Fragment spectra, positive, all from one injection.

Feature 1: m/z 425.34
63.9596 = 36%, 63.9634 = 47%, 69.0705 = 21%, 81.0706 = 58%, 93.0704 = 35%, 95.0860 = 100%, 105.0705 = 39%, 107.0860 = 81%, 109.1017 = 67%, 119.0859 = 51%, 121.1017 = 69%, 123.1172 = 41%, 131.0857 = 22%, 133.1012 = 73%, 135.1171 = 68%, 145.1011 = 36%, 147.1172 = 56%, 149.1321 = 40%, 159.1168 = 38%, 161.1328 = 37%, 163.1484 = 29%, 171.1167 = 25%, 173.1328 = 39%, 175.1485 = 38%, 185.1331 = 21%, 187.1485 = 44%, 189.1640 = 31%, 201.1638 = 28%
Low-mass fragments fit 171.1167 C13H15+, 131.0857 C10H11+, 119.0859 C9H11+, 109.1017 C8H13+, 107.0860 C8H11+, 105.0705 C8H9+, 95.0860 C7H11+, 93.0704 C7H9+, 81.0706 C6H9+, 69.0705 C5H9+. No formula scored well. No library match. RT 277 s.

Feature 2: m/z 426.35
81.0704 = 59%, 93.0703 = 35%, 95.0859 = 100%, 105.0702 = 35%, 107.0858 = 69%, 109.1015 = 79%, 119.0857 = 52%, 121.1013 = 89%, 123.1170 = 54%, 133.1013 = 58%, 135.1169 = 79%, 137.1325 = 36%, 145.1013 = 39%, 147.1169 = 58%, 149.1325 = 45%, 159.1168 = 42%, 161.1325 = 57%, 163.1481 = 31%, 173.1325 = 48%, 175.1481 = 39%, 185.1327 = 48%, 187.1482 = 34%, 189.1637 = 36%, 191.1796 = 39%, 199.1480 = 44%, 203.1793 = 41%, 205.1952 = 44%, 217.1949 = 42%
Low-mass fragments fit 137.1325 C10H17+, 119.0857 C9H11+, 109.1015 C8H13+, 107.0858 C8H11+, 105.0702 C8H9+, 95.0859 C7H11+, 93.0703 C7H9+, 81.0704 C6H9+. No formula scored well. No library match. RT 281 s.

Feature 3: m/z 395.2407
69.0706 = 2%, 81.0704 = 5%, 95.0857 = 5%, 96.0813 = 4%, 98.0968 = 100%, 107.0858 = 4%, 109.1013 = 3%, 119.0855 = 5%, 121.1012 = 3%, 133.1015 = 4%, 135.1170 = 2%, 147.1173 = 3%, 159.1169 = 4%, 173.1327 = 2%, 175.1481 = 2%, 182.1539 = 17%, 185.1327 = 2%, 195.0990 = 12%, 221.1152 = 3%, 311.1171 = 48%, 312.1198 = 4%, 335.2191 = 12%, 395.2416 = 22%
Low-mass fragments fit 98.0968 C6H12N+, 95.0857 C7H11+. No formula scored well. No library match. RT 273 s.

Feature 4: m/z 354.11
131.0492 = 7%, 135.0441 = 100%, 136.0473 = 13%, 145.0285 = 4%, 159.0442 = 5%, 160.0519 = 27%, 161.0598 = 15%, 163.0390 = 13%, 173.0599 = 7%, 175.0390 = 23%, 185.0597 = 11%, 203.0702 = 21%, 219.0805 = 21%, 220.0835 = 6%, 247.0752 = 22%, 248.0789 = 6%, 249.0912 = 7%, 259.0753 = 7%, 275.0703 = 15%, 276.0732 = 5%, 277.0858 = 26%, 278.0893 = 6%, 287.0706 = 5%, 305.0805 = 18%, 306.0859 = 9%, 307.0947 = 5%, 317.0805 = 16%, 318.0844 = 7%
Probably not a sample metabolite as such: calcium adduct ion, CaC14H22N2O6+. RT 281 s.

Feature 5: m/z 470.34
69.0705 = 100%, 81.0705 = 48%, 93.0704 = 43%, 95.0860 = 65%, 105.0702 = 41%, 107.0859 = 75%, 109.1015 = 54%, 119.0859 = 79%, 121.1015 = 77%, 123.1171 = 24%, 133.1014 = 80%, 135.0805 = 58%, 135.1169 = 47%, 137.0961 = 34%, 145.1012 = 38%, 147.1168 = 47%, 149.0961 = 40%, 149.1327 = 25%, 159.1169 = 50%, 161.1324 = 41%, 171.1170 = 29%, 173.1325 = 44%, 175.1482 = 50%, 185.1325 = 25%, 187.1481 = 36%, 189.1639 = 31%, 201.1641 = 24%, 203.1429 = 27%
Low-mass fragments fit 171.1170 C13H15+, 119.0859 C9H11+, 109.1015 C8H13+, 107.0859 C8H11+, 105.0702 C8H9+, 95.0860 C7H11+, 93.0704 C7H9+, 81.0705 C6H9+, 69.0705 C5H9+. No formula scored well. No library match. RT 276 s.

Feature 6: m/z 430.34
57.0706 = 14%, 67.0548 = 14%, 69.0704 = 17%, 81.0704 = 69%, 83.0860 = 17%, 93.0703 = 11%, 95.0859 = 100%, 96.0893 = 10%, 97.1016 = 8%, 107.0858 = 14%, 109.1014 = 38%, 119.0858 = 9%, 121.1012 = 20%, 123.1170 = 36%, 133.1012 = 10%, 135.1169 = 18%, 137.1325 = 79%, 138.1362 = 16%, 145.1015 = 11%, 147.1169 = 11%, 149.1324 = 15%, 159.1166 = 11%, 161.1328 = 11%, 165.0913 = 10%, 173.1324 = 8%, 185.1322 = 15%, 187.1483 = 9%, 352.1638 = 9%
C28H45O3+; most likely C28H44O3 as [M+H]+. No structure assigned. The selected precursor is its M+1 isotope peak. RT 265 s.

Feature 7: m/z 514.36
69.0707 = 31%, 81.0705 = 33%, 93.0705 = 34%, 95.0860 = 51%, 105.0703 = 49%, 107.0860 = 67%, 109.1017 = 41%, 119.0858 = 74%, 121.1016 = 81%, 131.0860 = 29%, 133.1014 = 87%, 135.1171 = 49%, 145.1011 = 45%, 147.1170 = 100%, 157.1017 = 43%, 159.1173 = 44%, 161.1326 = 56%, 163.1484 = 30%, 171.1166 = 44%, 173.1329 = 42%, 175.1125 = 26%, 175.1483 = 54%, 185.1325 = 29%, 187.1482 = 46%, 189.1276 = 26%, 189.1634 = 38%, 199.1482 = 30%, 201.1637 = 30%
Low-mass fragments fit 171.1166 C13H15+, 157.1017 C12H13+, 131.0860 C10H11+, 119.0858 C9H11+, 109.1017 C8H13+, 107.0860 C8H11+, 105.0703 C8H9+, 95.0860 C7H11+, 93.0705 C7H9+, 81.0705 C6H9+, 69.0707 C5H9+. No formula scored well. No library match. RT 277 s.

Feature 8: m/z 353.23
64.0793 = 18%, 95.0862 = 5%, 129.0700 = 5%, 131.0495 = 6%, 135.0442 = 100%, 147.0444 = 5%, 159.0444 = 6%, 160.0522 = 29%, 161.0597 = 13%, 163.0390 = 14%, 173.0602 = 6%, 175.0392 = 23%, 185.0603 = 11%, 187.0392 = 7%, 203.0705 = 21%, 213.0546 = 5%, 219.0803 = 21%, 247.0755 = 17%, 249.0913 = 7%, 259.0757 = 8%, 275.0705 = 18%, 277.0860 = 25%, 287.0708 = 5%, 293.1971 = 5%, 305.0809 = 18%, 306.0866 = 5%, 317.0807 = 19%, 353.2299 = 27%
Likely metal adduct ion. RT 282 s.

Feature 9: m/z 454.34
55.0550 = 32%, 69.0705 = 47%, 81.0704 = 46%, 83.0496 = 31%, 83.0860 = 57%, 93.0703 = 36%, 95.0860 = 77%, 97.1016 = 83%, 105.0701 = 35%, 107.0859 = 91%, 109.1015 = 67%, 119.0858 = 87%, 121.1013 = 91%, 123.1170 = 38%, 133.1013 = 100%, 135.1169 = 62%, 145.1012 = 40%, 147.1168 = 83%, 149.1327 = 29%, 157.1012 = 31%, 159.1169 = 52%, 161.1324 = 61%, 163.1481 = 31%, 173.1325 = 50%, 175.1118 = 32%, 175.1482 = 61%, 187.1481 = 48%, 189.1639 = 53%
Composition C30H45O3+; not identified further. The selected precursor is its M+1 isotope peak. RT 268 s.

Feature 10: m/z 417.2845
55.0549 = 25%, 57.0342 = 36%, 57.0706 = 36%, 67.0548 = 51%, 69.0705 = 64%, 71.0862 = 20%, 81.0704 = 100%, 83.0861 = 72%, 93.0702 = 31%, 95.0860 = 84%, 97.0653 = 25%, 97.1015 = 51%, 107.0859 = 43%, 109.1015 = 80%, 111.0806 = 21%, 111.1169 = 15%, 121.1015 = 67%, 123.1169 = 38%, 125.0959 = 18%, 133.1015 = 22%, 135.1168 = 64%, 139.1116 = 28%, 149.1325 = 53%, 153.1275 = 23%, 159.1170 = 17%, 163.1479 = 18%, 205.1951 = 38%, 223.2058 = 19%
Low-mass fragments fit 111.1169 C8H15+, 111.0806 C7H11O+, 109.1015 C8H13+, 107.0859 C8H11+, 97.1015 C7H13+, 97.0653 C6H9O+, 95.0860 C7H11+, 93.0702 C7H9+, 83.0861 C6H11+, 81.0704 C6H9+, 71.0862 C5H11+, 69.0705 C5H9+, 67.0548 C5H7+, 57.0706 C4H9+, 57.0342 C3H5O+, 55.0549 C4H7+. No formula scored well. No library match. RT 270 s.

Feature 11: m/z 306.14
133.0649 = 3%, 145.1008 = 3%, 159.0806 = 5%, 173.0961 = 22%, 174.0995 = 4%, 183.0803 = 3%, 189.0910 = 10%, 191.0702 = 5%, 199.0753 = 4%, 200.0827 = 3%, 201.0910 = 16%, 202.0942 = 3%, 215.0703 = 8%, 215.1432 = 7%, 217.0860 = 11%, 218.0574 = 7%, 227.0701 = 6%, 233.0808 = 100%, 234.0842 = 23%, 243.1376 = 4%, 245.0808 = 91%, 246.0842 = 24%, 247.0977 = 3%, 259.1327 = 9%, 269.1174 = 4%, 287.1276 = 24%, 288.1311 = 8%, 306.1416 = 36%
Probably not a sample metabolite as such: calcium adduct ion, CaC10H26N4O2S+. RT 273 s.

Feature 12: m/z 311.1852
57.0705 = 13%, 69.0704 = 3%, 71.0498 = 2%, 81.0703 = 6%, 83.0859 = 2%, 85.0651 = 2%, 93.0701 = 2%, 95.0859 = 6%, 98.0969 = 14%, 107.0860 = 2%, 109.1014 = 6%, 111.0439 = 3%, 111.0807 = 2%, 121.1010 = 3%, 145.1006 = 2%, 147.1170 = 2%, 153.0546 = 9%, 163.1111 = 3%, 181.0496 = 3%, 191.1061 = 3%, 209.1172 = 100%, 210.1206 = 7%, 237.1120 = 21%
Low-mass fragments fit 109.1014 C8H13+, 98.0969 C6H12N+, 95.0859 C7H11+, 81.0703 C6H9+, 57.0705 C4H9+. No formula scored well. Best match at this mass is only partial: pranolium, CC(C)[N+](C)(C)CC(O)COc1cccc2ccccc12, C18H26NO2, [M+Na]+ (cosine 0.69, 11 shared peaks). RT 270 s.

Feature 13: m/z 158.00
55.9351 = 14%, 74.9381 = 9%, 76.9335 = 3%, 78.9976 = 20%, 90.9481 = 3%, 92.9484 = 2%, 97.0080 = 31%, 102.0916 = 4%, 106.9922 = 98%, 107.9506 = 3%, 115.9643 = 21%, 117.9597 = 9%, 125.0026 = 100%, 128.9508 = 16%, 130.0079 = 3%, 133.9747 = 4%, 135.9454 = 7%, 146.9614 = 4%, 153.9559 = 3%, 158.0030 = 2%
Likely inorganic or metal-containing ion. This scan alone may not settle the call. RT 269 s.

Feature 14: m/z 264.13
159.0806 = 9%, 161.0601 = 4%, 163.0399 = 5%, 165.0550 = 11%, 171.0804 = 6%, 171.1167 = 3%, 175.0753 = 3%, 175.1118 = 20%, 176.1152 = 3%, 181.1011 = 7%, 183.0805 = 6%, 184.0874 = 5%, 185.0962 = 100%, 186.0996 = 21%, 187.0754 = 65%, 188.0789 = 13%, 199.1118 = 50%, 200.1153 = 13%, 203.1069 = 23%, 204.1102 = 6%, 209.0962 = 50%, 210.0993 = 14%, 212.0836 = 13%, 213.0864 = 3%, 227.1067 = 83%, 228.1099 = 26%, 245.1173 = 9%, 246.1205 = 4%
Best ion formula, uncertain: C15H19O4+. The selected precursor is its M+1 isotope peak. RT 267 s.

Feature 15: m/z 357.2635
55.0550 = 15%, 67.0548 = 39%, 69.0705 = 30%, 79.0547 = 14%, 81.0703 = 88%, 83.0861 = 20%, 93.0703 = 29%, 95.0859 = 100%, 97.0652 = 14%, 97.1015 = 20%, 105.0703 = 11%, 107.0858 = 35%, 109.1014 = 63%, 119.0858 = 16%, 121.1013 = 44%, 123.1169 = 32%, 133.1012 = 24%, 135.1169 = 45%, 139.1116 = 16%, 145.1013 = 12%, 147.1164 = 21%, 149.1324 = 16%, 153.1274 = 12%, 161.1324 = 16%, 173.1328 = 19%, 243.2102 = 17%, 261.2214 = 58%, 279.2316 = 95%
Low-mass fragments fit 119.0858 C9H11+, 109.1014 C8H13+, 107.0858 C8H11+, 105.0703 C8H9+, 97.1015 C7H13+, 97.0652 C6H9O+, 95.0859 C7H11+, 93.0703 C7H9+, 83.0861 C6H11+, 81.0703 C6H9+, 79.0547 C6H7+, 69.0705 C5H9+, 67.0548 C5H7+, 55.0550 C4H7+. No formula scored well. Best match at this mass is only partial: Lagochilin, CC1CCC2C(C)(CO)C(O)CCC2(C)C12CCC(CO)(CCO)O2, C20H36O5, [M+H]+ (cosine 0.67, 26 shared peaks). RT 265 s.

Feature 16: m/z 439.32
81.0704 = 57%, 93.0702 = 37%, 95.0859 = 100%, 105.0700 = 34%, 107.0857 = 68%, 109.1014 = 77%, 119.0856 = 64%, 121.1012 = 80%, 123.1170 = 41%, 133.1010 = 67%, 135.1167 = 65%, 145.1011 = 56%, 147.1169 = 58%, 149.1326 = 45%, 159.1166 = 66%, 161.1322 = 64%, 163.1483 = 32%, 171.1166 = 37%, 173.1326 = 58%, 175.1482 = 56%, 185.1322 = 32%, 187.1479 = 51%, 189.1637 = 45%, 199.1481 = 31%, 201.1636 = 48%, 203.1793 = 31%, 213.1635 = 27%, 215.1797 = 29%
Low-mass fragments fit 171.1166 C13H15+, 119.0856 C9H11+, 109.1014 C8H13+, 107.0857 C8H11+, 105.0700 C8H9+, 95.0859 C7H11+, 93.0702 C7H9+, 81.0704 C6H9+. No formula scored well. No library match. RT 270 s.

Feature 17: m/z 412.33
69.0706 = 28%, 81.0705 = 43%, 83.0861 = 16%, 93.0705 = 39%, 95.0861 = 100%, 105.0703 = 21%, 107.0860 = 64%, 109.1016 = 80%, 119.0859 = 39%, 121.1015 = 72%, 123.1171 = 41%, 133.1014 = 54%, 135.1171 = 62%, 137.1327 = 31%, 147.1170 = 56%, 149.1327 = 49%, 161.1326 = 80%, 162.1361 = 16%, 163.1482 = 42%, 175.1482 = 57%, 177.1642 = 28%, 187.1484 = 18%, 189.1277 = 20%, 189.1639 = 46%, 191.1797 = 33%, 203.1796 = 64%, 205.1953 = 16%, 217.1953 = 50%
Composition C28H43O2+; not identified further. The selected precursor is its M+1 isotope peak. RT 278 s.

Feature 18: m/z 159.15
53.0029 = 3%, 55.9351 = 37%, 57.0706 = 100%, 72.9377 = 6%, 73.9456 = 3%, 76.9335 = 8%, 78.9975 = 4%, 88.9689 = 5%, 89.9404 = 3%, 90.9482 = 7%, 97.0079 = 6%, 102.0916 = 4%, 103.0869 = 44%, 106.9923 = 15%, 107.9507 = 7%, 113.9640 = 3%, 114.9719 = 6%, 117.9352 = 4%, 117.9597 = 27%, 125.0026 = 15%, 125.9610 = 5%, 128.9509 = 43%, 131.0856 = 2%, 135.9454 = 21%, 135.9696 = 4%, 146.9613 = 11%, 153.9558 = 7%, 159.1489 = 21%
Low-mass fragments fit 103.0869 C4H11N2O+, 57.0706 C4H9+. No formula scored well. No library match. RT 271 s.

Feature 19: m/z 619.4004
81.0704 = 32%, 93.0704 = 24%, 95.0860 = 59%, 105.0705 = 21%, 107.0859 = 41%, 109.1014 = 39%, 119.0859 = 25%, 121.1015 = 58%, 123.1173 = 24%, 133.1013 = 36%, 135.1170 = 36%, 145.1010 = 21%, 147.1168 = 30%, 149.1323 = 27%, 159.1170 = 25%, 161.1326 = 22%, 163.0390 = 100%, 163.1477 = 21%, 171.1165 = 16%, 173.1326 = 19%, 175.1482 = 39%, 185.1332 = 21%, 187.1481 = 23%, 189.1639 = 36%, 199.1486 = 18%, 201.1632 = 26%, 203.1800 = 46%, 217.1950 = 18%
Low-mass fragments fit 171.1165 C13H15+, 119.0859 C9H11+, 109.1014 C8H13+, 107.0859 C8H11+, 105.0705 C8H9+, 95.0860 C7H11+, 93.0704 C7H9+, 81.0704 C6H9+. No formula scored well. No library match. RT 273 s.

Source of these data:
Sample origin: Euphorbiaceae
Instrument: Q-Exactive Plus
Preparation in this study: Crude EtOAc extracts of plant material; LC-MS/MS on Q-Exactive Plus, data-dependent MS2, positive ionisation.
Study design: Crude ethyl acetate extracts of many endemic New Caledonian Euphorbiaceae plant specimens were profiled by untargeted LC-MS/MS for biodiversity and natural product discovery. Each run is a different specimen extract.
Method: Q-Exactive Plus, ddMS2, positive mode
Material: plant crude extract
Extract: ethyl acetate
Setting: New Caledonia
Title: New Caledonian Euphorbiaceae part2
MassIVE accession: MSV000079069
